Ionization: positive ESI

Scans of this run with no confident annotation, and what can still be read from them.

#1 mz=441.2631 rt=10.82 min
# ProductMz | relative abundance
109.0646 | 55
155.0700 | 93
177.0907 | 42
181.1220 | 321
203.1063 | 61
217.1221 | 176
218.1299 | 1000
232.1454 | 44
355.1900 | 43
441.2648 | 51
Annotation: Fragments with one fitting formula: 155.0700 C8H11O3+, 109.0646 C7H9O+.

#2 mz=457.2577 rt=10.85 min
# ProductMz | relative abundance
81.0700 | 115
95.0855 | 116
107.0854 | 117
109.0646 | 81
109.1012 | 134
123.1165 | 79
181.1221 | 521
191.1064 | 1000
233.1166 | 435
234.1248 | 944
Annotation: Fragments with one fitting formula: 123.1165 C9H15+, 109.1012 C8H13+, 109.0646 C7H9O+, 107.0854 C8H11+, 95.0855 C7H11+, 81.0700 C6H9+.

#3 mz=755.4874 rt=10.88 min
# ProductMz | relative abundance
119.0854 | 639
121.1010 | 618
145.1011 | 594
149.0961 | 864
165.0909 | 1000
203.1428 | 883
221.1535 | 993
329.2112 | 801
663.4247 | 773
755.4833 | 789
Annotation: Fragments with one fitting formula: 149.0961 C10H13O+, 121.1010 C9H13+, 119.0854 C9H11+.

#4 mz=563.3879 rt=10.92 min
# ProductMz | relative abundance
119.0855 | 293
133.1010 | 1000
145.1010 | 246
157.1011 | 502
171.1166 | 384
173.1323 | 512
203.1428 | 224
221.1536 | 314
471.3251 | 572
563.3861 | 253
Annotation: Fragments with one fitting formula: 173.1323 C13H17+, 171.1166 C13H15+, 157.1011 C12H13+, 119.0855 C9H11+.

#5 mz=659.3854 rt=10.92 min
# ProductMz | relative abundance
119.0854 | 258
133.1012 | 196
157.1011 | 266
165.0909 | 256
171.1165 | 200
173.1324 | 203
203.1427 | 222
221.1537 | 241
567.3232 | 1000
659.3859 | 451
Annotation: Fragments with one fitting formula: 173.1324 C13H17+, 171.1165 C13H15+, 157.1011 C12H13+, 119.0854 C9H11+.

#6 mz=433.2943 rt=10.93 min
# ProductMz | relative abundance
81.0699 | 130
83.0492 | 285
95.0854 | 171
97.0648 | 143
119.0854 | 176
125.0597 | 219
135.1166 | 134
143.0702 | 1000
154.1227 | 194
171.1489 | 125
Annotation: Fragments with one fitting formula: 171.1489 C9H19N2O+, 154.1227 C9H16NO+, 143.0702 C7H11O3+, 135.1166 C10H15+, 125.0597 C7H9O2+, 119.0854 C9H11+, 97.0648 C6H9O+, 95.0854 C7H11+, 83.0492 C5H7O+, 81.0699 C6H9+.

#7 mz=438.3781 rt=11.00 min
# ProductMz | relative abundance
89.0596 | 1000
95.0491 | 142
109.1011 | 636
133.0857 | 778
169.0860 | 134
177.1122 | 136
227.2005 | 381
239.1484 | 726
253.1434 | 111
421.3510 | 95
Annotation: Fragments with one fitting formula: 169.0860 C9H13O3+, 109.1011 C8H13+, 95.0491 C6H7O+, 89.0596 C4H9O2+.

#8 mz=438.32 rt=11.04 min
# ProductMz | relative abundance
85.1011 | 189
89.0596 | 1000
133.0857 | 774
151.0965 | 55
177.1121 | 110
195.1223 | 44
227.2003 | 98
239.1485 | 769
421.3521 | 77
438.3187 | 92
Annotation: Fragments with one fitting formula: 151.0965 C6H15O4+, 89.0596 C4H9O2+, 85.1011 C6H13+.

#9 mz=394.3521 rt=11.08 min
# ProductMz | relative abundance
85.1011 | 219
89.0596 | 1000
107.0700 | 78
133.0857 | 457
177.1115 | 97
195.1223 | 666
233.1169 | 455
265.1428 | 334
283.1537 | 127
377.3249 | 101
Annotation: Fragments with one fitting formula: 107.0700 C4H11O3+, 89.0596 C4H9O2+, 85.1011 C6H13+.

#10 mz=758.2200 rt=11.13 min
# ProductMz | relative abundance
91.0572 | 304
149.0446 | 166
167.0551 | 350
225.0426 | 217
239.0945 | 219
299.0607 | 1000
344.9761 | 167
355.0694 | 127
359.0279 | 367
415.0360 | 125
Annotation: Reads as siloxane background ion.

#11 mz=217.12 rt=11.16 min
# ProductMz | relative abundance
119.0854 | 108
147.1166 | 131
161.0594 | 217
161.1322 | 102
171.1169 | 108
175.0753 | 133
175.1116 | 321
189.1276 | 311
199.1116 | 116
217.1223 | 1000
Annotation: Fragments with one fitting formula: 161.1322 C12H17+, 147.1166 C11H15+, 119.0854 C9H11+.

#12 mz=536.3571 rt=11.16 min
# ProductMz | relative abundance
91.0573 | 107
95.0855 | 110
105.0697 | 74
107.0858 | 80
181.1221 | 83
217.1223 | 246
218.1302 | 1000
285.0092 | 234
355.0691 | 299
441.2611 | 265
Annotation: Fragments with one fitting formula: 107.0858 C8H11+, 105.0697 C8H9+, 95.0855 C7H11+.

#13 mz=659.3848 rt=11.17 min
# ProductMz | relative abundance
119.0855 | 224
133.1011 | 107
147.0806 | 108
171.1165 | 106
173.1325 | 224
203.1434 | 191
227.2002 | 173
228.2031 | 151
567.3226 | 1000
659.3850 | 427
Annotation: Fragments with one fitting formula: 173.1325 C13H17+, 171.1165 C13H15+, 119.0855 C9H11+.

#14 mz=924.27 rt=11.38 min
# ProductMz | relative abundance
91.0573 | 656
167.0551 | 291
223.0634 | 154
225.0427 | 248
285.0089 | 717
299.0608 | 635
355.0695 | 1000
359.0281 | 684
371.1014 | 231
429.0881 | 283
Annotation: Reads as siloxane background ion.

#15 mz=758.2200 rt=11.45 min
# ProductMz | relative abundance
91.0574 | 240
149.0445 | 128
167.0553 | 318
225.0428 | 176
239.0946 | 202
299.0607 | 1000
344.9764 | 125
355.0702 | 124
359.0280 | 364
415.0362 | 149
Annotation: Reads as siloxane background ion.
